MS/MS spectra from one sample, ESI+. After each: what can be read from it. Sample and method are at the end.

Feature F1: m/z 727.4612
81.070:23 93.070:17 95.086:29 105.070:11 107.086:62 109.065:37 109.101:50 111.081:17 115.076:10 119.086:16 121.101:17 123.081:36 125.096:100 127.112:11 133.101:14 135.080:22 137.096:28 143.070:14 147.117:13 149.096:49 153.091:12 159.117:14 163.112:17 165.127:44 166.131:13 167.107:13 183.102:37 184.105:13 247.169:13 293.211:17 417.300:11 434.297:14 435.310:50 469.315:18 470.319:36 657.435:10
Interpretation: By mass alone: 165.127 C11H17O+, 163.112 C11H15O+, 159.117 C12H15+, 149.096 C10H13O+, 147.117 C11H15+, 143.070 C7H11O3+, 137.096 C9H13O+, 135.080 C9H11O+, 133.101 C10H13+, 127.112 C8H15O+, 125.096 C8H13O+, 123.081 C8H11O+, 121.101 C9H13+, 119.086 C9H11+, 115.076 C6H11O2+, 111.081 C7H11O+, 109.101 C8H13+, 109.065 C7H9O+, 107.086 C8H11+, 105.070 C8H9+, 95.086 C7H11+, 93.070 C7H9+, 81.070 C6H9+. Candidate ion formulas, none certain: C39H67O12+ (95% of fragment height). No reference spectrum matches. tR 757 s.

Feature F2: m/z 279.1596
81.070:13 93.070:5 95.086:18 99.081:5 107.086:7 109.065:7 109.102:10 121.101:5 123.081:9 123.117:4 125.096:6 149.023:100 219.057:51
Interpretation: By mass alone: 125.096 C8H13O+, 123.081 C8H11O+, 121.101 C9H13+, 109.102 C8H13+, 109.065 C7H9O+, 107.086 C8H11+, 95.086 C7H11+, 81.070 C6H9+. No confident formula. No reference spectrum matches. tR 763 s.

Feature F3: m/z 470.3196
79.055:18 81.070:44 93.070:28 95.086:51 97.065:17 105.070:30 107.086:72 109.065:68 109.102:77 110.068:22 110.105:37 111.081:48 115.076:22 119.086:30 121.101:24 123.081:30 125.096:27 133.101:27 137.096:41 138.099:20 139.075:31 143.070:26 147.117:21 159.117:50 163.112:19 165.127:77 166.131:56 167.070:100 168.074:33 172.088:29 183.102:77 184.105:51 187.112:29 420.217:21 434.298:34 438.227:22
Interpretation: By mass alone: 165.127 C11H17O+, 163.112 C11H15O+, 159.117 C12H15+, 147.117 C11H15+, 143.070 C7H11O3+, 137.096 C9H13O+, 133.101 C10H13+, 125.096 C8H13O+, 123.081 C8H11O+, 121.101 C9H13+, 119.086 C9H11+, 115.076 C6H11O2+, 111.081 C7H11O+, 109.102 C8H13+, 109.065 C7H9O+, 107.086 C8H11+, 105.070 C8H9+, 97.065 C6H9O+, 95.086 C7H11+, 93.070 C7H9+, 79.055 C6H7+. No confident formula. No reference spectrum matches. tR 764 s.

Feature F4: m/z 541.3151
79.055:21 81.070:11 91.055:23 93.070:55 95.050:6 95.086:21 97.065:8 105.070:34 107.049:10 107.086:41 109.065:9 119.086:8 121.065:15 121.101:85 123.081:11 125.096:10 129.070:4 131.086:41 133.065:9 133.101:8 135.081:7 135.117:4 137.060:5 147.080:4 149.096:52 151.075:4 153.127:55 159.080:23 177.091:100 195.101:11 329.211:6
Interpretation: Ion formula probably C32H45O7+. tR 776 s.
Fragment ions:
- 79.055 C6H7+
- 81.070 C6H9+
- 91.055 C7H7+
- 93.070 C7H9+
- 95.050 C6H7O+
- 95.086 C7H11+
- 97.065 C6H9O+
- 105.070 C8H9+
- 107.049 C7H7O+
- 107.086 C8H11+
- 109.065 C7H9O+
- 119.086 C9H11+
- 121.065 C8H9O+
- 121.101 C9H13+
- 123.081 C8H11O+
- 125.096 C8H13O+
- 129.070 C10H9+
- 131.086 C10H11+
- 133.065 C9H9O+
- 133.101 C10H13+
- 135.081 C9H11O+
- 135.117 C10H15+
- 137.060 C8H9O2+
- 147.080 C10H11O+
- 149.096 C10H13O+
- 151.075 C9H11O2+
- 153.127 C10H17O+
- 159.080 C11H11O+
- 177.091 C11H13O2+
- 195.101 C11H15O3+
- 329.211 C21H29O3+

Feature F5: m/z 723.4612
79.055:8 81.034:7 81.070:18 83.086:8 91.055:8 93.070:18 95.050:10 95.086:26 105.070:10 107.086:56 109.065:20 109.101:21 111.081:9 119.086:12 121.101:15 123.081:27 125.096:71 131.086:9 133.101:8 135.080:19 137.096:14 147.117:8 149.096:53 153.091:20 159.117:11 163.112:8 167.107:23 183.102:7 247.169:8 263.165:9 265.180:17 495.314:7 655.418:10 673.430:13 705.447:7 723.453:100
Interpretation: Candidate ion formulas, none certain: C47H63O6+ (93% of fragment height). If right, neutral C47H62O6, [M+H]+. If C47H63O6+: main product ions: 265.180 C16H25O3+, 263.165 C16H23O3+, 247.169 C16H23O2+, 183.102 C10H15O3+, 167.107 C10H15O2+, 163.112 C11H15O+, 159.117 C12H15+, 153.091 C9H13O2+, 149.096 C10H13O+, 147.117 C11H15+, 137.096 C9H13O+, 135.080 C9H11O+, 133.101 C10H13+, 131.086 C10H11+, 125.096 C8H13O+, 123.081 C8H11O+, 121.101 C9H13+, 119.086 C9H11+, 111.081 C7H11O+, 109.101 C8H13+, 109.065 C7H9O+, 107.086 C8H11+, 105.070 C8H9+, 95.086 C7H11+, 95.050 C6H7O+, 93.070 C7H9+, 91.055 C7H7+, 83.086 C6H11+, 81.070 C6H9+, 81.034 C5H5O+, 79.055 C6H7+. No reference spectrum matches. tR 778 s.

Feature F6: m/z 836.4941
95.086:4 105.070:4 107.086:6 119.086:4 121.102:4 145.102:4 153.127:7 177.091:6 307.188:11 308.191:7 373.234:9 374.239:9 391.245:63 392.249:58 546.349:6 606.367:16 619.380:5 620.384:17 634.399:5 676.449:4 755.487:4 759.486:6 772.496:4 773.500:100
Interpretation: By mass alone: 153.127 C10H17O+, 107.086 C8H11+. No confident formula. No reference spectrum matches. tR 781 s.

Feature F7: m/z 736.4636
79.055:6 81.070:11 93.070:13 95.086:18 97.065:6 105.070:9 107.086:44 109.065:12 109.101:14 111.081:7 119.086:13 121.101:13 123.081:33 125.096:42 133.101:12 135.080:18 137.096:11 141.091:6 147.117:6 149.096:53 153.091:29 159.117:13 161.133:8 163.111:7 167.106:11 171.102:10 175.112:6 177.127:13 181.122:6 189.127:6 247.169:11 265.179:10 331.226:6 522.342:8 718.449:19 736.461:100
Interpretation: Ion formula probably C40H66NO11+. tR 784 s.
Fragment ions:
- 79.055 C6H7+
- 81.070 C6H9+
- 93.070 C7H9+
- 95.086 C7H11+
- 97.065 C6H9O+
- 105.070 C8H9+
- 107.086 C8H11+
- 109.065 C7H9O+
- 109.101 C8H13+
- 111.081 C7H11O+
- 119.086 C9H11+
- 121.101 C9H13+
- 123.081 C8H11O+
- 125.096 C8H13O+
- 133.101 C10H13+
- 135.080 C9H11O+
- 137.096 C9H13O+
- 141.091 C8H13O2+
- 147.117 C11H15+
- 149.096 C10H13O+
- 153.091 C9H13O2+
- 159.117 C12H15+
- 161.133 C12H17+
- 163.111 C11H15O+
- 167.106 C10H15O2+
- 171.102 C9H15O3+
- 175.112 C12H15O+
- 177.127 C12H17O+
- 181.122 C11H17O2+
- 189.127 C13H17O+
- 247.169 C16H23O2+
- 265.179 C16H25O3+
- 522.342 C29H48NO7+
- 736.461 precursor

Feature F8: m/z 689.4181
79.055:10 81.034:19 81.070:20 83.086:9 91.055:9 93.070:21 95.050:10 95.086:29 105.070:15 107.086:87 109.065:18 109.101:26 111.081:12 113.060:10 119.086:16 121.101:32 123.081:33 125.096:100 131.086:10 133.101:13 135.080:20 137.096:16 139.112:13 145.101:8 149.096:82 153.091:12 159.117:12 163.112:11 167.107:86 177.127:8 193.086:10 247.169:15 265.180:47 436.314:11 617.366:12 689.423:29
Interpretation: By mass alone: 163.112 C11H15O+, 159.117 C12H15+, 149.096 C10H13O+, 145.101 C11H13+, 139.112 C9H15O+, 137.096 C9H13O+, 135.080 C9H11O+, 133.101 C10H13+, 131.086 C10H11+, 125.096 C8H13O+, 123.081 C8H11O+, 121.101 C9H13+, 119.086 C9H11+, 113.060 C6H9O2+, 111.081 C7H11O+, 109.101 C8H13+, 109.065 C7H9O+, 107.086 C8H11+, 105.070 C8H9+, 95.086 C7H11+, 95.050 C6H7O+, 93.070 C7H9+, 91.055 C7H7+, 83.086 C6H11+, 81.070 C6H9+, 81.034 C5H5O+, 79.055 C6H7+. Candidate ion formulas, none certain: C39H62O8P+ (100% of fragment height). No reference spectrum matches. tR 784 s.

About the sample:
Organism: Streptomyces sp. 11-1-2
MS platform: Q Exactive
Genotype: wild type
Time: 14 days
Strain: 11-1-2
Medium: yeast extract-malt extract-starch agar
Material: agar culture ethyl acetate extract
Data set: Metabolomics of plant pathogen Streptomyces sp. 11-1-2
Repository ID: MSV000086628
